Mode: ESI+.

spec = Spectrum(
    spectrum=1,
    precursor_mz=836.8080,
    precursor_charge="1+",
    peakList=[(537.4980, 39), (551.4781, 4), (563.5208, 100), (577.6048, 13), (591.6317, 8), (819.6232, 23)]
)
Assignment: Tentative composition C53H106NO5+. Much of the strong signal is not assigned to this ion. Elutes at 1737 s.

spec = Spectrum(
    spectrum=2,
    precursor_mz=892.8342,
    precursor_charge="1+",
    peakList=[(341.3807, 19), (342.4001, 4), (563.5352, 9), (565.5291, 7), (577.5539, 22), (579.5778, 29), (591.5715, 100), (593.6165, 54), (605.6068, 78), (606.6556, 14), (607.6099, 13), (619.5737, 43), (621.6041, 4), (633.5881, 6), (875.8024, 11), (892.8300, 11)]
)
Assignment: Tentative composition C56H110NO6+. Elutes at 1738 s.

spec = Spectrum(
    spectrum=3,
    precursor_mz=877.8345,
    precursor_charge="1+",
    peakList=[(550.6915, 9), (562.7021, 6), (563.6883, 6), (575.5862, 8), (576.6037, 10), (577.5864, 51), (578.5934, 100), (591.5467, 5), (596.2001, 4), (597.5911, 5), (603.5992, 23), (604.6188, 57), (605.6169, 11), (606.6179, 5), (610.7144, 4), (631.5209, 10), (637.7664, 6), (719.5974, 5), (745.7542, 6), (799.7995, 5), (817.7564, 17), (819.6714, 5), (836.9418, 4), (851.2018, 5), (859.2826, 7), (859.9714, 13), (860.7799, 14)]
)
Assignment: Tentative composition C55H109N2O5+. This scan alone may not settle the call. Elutes at 1739 s.

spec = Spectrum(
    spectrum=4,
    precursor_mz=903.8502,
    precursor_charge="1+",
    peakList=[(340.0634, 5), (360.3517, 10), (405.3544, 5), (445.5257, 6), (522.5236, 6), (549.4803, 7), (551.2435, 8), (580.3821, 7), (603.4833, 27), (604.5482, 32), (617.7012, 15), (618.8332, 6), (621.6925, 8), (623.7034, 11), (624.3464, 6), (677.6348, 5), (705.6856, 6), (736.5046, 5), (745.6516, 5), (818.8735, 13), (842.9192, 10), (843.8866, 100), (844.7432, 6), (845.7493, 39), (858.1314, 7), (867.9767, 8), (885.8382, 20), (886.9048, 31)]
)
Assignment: Tentative composition C57H111N2O5+. Another ion of the same compound would help confirm this. Elutes at 1740 s.

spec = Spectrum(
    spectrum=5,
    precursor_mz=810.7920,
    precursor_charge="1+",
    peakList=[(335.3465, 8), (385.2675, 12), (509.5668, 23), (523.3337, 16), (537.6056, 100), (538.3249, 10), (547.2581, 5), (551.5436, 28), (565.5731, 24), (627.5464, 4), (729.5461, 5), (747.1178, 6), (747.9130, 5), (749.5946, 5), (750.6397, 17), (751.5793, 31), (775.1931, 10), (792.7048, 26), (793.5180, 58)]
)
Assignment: Tentative composition C51H104NO5+. Elutes at 1741 s.

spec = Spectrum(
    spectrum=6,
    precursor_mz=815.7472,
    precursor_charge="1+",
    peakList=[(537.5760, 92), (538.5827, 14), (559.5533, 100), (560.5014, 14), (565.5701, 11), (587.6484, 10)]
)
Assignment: Tentative composition C51H100NaO5+. Another ion of the same compound would help confirm this. Elutes at 1741 s.

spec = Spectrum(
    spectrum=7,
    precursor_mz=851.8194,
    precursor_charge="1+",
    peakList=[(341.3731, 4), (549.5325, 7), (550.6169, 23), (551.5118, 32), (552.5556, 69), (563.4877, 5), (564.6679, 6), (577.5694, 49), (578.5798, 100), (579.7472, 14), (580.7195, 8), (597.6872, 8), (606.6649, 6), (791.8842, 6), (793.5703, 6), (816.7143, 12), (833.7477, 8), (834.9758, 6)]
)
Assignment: Tentative composition C53H107N2O5+. This scan alone may not settle the call. Elutes at 1744 s.

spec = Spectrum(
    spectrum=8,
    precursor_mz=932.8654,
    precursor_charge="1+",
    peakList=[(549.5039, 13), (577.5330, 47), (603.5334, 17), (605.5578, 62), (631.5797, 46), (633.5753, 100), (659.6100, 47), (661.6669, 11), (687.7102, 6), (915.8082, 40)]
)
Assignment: Composition C59H114NO6+; not identified further. Elutes at 1744 s.

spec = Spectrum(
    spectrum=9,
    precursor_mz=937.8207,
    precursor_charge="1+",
    peakList=[(571.6029, 11), (577.6138, 5), (599.6271, 41), (605.6765, 7), (625.6434, 17), (627.6784, 61), (631.7224, 6), (633.7157, 13), (653.6799, 54, "C43H89O3+"), (655.6732, 100, "C44H88NaO+"), (659.6959, 7), (681.7078, 51), (683.6960, 10), (709.6827, 6, "C47H90NaO2+")]
)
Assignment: Likely formula C59H110O6 ([M+Na]+, ion C59H110NaO6+). Likely class: Glycerolipids. This scan alone may not settle the call. Elutes at 1745 s.

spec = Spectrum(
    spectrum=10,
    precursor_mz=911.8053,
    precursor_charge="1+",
    peakList=[(95.0876, 1), (97.1032, 1), (109.1035, 1), (111.1191, 1), (123.1193, 1), (239.2376, 1, "C16H31O+"), (265.2526, 1, "C18H33O+"), (267.2689, 1, "C18H35O+"), (551.5035, 1), (573.4853, 1, "C35H66NaO4+"), (577.5203, 3, "C37H69O4+"), (579.5355, 3), (599.5019, 3, "C37H68NaO4+"), (601.5182, 3), (605.5516, 13, "C39H73O4+"), (606.5548, 2), (607.5671, 6, "C39H75O4+"), (608.5706, 1), (627.5335, 12, "C39H72NaO4+"), (628.5367, 3), (629.5491, 6), (630.5531, 1), (633.5828, 6), (634.5853, 1), (655.5648, 5, "C41H76NaO4+"), (656.5681, 1), (683.5950, 1, "C43H80NaO4+"), (911.8056, 100, "C57H108NaO6+ (precursor)")]
)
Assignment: Likely formula C57H108O6 ([M+Na]+, ion C57H108NaO6+). Likely class: Glycerolipids. Elutes at 1747 s.

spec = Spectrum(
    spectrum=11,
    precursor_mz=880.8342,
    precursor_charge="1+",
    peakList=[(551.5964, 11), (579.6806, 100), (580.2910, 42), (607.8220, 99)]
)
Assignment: Tentative composition C55H110NO6+. Elutes at 1749 s.

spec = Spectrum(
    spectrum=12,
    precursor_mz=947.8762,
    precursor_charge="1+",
    peakList=[(483.6932, 13), (563.5715, 9), (584.3909, 9), (588.6229, 13), (591.8172, 14), (592.5956, 6), (606.8404, 12), (619.7272, 10), (632.7379, 8), (639.6946, 10), (647.8481, 16), (648.7141, 40), (660.9374, 8), (661.7542, 10), (662.5983, 10), (663.7341, 7), (664.9503, 14), (665.6968, 7, "C48H89+"), (675.7243, 8), (682.8138, 10), (687.7915, 10), (696.4473, 8), (760.1797, 10), (876.5726, 8), (887.8057, 100, "C57H107O6+ loss of C2H8N2"), (889.9584, 9), (929.8184, 24), (930.9795, 6)]
)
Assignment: Tentative composition C59H115N2O6+. Another ion of the same compound would help confirm this. Elutes at 1749 s.

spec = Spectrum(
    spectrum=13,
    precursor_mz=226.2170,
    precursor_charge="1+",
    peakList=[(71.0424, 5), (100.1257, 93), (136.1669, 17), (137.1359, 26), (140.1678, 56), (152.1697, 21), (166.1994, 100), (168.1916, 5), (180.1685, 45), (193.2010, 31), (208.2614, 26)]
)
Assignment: Tentative composition C14H28NO+. This scan alone may not settle the call. Much of the strong signal is not assigned to this ion. Elutes at 1752 s.

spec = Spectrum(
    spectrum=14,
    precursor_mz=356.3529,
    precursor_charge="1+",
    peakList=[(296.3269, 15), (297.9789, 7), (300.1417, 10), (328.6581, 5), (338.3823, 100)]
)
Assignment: Tentative composition C22H46NO2+. Much of the strong signal is not assigned to this ion. Elutes at 1753 s.

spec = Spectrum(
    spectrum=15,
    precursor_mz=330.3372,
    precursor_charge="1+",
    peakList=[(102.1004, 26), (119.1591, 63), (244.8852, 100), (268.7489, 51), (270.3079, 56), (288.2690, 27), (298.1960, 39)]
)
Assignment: Composition C20H44NO2+; not identified further. Much of the strong signal is not assigned to this ion. Elutes at 1753 s.

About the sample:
Organism: Homo sapiens
Mass spectrometer: LTQ Orbitrap Velos
Run details: material: cells; strain: HEK293T; time: 48 h; treatment: viral protein orf10 plasmid
Project: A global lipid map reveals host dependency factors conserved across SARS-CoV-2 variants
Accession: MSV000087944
